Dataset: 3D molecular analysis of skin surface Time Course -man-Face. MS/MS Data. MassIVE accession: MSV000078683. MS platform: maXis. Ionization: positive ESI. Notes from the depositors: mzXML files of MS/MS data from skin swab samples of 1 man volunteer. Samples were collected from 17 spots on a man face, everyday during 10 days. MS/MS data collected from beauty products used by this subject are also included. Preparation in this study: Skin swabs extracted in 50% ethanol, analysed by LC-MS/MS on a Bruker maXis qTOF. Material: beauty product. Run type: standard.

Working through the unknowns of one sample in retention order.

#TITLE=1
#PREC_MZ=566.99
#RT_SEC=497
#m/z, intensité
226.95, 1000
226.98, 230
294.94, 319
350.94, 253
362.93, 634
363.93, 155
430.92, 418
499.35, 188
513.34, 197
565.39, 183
Likely inorganic or metal-containing ion.

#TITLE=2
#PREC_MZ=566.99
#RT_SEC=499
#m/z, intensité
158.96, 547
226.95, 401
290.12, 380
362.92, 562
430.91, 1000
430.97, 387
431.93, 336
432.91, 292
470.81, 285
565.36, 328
Likely inorganic or metal-containing ion.

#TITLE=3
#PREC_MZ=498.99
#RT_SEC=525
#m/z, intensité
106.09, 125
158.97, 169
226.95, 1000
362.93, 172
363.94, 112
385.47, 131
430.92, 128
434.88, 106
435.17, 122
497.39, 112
Likely inorganic or metal-containing ion.

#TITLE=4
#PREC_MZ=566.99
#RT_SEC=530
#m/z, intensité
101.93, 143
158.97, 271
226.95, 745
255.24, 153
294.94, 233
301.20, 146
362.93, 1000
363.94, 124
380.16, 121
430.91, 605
Likely inorganic or metal-containing ion.

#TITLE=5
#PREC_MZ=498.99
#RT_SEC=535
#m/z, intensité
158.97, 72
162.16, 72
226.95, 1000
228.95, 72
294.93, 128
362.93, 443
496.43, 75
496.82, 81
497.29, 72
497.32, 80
Likely inorganic or metal-containing ion.

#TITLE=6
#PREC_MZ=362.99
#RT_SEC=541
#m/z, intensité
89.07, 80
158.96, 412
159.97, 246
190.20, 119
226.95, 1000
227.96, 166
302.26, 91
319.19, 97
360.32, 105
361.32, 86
Likely inorganic or metal-containing ion. This scan alone may not settle the call.

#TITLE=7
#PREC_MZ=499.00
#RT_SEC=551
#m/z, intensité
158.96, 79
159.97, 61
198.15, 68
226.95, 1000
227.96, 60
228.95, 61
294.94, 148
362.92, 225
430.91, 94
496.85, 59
Likely inorganic or metal-containing ion.

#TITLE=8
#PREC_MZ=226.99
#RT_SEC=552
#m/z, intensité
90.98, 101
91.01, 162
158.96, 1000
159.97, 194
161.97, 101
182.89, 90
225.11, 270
Likely inorganic or metal-containing ion.

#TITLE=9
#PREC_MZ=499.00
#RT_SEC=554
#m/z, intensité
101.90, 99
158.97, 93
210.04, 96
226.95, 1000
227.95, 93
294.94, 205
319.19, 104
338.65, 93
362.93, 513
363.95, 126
Likely inorganic or metal-containing ion.

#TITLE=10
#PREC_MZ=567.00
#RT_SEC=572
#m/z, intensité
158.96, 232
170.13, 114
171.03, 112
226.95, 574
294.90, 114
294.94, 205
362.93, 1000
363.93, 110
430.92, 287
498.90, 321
Likely inorganic or metal-containing ion.

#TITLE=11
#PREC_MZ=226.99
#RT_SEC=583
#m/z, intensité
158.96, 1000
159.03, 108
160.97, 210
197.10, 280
Likely inorganic or metal-containing ion.

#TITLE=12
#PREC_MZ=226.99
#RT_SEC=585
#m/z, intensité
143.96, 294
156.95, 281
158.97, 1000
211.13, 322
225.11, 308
Likely inorganic or metal-containing ion.
